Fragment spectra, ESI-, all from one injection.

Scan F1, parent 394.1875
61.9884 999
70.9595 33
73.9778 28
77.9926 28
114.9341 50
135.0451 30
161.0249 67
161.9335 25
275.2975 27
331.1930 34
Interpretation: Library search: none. Candidate ion formulas, none certain: C20H28NO7- (score 0.73, explains 60%). Energy setting: 27.5.

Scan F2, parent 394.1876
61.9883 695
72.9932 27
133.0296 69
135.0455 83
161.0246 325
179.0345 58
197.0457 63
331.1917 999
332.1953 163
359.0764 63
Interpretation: Ion formula probably C20H28NO7-. Energy setting: 27.5.

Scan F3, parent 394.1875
61.9884 758
129.9052 159
135.0455 161 C8H7O2-
161.0248 428 C9H5O3-
179.0358 179 C9H7O4-
255.1392 162 C17H19O2-
283.1349 268 C18H19O3-
301.1815 487 C19H25O3- loss of CH3NO4
313.1453 999 C19H21O4- loss of CH7NO3
331.1928 601
Interpretation: Ion formula probably C20H28NO7-. Confidence 0.63. Energy setting: 27.5.
